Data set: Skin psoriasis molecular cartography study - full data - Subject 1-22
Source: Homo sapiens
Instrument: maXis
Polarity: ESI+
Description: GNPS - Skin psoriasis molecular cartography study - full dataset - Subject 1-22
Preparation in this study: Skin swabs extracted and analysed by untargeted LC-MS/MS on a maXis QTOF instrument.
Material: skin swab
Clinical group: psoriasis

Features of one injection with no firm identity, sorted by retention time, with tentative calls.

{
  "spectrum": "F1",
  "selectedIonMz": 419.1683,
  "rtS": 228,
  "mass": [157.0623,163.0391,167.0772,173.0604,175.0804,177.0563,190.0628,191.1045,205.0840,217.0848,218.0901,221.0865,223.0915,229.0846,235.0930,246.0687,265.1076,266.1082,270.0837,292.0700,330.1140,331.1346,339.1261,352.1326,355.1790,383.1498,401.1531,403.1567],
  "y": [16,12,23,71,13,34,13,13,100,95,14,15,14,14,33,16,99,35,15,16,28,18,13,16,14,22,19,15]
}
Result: Tentative composition C22H27O8+.

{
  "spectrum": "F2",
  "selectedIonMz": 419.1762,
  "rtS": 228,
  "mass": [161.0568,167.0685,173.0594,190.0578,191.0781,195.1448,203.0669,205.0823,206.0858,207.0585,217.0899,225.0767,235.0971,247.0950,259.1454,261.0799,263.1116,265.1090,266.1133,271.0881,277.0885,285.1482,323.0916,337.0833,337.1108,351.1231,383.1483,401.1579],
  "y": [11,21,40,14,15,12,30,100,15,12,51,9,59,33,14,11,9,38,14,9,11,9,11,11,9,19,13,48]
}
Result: No confident match or formula.

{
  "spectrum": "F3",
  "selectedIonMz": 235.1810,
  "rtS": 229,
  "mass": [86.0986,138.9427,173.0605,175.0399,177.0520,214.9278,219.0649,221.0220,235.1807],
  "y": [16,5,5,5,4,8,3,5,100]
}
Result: Tentative composition C14H23N2O+.

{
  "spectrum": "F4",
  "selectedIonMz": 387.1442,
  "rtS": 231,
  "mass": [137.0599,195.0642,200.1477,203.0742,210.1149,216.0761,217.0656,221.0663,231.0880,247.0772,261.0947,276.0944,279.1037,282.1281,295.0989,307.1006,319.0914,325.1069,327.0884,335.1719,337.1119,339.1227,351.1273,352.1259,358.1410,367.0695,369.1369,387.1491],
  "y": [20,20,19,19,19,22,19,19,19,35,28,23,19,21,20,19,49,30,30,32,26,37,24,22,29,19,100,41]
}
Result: C21H23O7+; most likely C21H22O7 as [M+H]+. No structure assigned.

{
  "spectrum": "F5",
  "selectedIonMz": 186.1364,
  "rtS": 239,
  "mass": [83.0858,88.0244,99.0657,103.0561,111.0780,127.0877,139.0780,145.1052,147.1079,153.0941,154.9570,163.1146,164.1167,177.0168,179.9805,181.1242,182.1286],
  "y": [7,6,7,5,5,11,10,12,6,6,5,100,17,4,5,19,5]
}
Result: By mass alone: 127.0877 C6H11N2O+.

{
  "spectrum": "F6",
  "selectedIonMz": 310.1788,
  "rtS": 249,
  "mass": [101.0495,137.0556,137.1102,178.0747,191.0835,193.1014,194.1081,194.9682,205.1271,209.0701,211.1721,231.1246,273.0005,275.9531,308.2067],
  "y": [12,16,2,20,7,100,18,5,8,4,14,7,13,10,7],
  "ann": ["","","","","","C15H13+ (C5H11NO2 lost)","C15H14+•","","","","","","","",""]
}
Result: Tentative composition C20H24NO2+.

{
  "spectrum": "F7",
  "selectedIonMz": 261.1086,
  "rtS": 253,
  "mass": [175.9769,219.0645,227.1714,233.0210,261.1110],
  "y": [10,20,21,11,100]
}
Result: Tentative composition C13H18NaO4+. This scan alone may not settle the call.

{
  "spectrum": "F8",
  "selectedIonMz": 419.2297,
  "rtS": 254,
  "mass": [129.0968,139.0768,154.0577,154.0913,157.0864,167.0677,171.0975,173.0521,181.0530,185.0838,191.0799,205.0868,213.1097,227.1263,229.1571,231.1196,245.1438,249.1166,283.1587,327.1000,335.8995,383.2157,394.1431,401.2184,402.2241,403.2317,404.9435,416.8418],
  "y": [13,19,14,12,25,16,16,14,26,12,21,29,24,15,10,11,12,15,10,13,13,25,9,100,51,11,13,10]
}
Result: Tentative composition C20H35O9+. This scan alone may not settle the call.

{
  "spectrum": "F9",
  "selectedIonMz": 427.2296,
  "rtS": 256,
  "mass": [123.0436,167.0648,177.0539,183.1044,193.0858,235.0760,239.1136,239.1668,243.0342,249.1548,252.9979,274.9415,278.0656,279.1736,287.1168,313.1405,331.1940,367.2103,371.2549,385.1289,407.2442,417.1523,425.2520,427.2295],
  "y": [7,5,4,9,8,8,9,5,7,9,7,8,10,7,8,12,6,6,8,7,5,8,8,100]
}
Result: Composition C20H36NaO8+; not identified further. Another ion of the same compound would help confirm this.

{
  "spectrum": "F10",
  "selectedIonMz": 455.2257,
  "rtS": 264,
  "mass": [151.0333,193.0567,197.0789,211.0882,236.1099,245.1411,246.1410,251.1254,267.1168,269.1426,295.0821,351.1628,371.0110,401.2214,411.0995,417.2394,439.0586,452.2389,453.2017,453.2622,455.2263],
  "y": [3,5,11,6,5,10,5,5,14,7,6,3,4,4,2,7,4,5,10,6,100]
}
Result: Tentative composition C21H36NaO9+. Another ion of the same compound would help confirm this.

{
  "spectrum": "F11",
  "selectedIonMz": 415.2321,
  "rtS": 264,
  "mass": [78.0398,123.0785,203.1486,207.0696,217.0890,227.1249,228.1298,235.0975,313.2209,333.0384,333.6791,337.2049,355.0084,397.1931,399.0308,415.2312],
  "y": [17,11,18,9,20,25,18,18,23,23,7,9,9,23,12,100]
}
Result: Composition C21H35O8+; not identified further. This scan alone may not settle the call. Much of the strong signal is not assigned to this ion.

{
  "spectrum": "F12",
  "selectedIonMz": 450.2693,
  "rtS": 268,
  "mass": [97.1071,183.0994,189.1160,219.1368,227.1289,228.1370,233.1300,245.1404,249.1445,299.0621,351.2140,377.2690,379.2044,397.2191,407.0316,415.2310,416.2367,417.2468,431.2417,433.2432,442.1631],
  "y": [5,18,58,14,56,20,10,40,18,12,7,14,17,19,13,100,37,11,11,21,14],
  "ann": ["","","C12H15NO+•","C14H19O2+","C12H19O4+","C15H18NO+","","C15H19NO2+•","","","C20H31O5+ (CH9NO4 lost)","","","C21H33O7+ (2 H2O + NH3 lost)","","C21H35O8+ (H2O + NH3 lost)","","","","C21H37O9+ (NH3 lost)",""]
}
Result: Composition C21H40NO9+; not identified further. Likely class: Glycerolipids. This scan alone may not settle the call.

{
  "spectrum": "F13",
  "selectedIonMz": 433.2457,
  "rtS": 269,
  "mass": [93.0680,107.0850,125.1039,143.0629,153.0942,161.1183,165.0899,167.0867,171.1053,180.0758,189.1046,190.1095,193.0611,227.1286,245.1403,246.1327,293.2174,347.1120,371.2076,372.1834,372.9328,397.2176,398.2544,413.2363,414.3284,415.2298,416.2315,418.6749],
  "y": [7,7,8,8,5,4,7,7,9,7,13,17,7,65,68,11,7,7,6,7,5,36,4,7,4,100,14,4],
  "ann": ["","C8H11+","","","","C8H17O3+","C10H13O2+","C13H11+","","","","","","C12H19O4+","","","","","C19H31O7+ (C2H6O2 lost)","","","","","","","C21H35O8+ (H2O lost)","",""]
}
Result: Tentative composition C21H37O9+.

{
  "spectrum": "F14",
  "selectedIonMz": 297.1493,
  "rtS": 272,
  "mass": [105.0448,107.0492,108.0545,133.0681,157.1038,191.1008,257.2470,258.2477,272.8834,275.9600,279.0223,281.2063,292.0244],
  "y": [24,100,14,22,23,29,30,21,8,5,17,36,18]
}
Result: C19H21O3+; most likely C19H20O3 as [M+H]+. No structure assigned. Much of the strong signal is not assigned to this ion.

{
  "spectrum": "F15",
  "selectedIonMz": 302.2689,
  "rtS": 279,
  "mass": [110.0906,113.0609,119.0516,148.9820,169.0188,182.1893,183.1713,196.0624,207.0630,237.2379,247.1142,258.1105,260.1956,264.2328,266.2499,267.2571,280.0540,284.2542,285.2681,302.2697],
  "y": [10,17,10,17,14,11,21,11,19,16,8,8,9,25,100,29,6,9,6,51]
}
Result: Tentative composition C17H36NO3+.

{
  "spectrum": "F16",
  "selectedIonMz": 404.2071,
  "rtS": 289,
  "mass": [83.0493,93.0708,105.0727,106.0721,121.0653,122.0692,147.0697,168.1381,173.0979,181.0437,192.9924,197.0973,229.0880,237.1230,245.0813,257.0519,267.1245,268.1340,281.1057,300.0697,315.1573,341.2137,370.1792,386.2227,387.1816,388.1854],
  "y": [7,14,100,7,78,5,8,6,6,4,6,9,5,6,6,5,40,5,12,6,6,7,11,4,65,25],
  "ann": ["C5H7O+","C7H9+","","","C8H9O+","","","C10H18NO+","","","","C14H13O+","","","C14H13O4+ (C8H17NO2 lost)","","","C17H18NO2+ (C5H12O4 lost)","","","C19H23O4+ (C3H7NO2 lost)","","C22H26O5+•","","C22H27O6+ (NH3 lost)",""]
}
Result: Composition C22H30NO6+; not identified further.

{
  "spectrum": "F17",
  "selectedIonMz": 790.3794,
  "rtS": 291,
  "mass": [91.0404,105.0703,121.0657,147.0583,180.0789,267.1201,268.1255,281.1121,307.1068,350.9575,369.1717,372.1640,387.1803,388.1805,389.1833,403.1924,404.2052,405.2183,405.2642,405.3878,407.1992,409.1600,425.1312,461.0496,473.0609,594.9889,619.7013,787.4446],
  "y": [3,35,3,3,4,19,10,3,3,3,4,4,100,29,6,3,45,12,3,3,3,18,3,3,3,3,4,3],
  "ann": ["","C8H9+","","","","","","","","","","C17H26NO8+","C22H27O6+","C14H30NO11+","","","C22H30NO6+","C30H29O+","","","","C31H21O+","","","","","",""]
}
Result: Tentative composition C44H56NO12+. Another ion of the same compound would help confirm this.

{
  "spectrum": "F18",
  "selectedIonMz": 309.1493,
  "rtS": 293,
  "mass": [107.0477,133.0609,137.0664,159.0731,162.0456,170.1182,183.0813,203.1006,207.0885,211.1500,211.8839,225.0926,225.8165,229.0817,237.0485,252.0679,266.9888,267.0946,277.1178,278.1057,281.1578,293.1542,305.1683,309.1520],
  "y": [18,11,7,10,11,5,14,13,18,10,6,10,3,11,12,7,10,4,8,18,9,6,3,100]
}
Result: Precursor loses CH5N to 278.1057. By mass alone: 170.1182 C9H16NO2+.

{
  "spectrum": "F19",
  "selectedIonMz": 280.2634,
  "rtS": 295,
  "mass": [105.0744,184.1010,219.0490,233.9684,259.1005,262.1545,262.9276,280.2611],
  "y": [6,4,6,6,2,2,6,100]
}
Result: Tentative composition C18H34NO+.
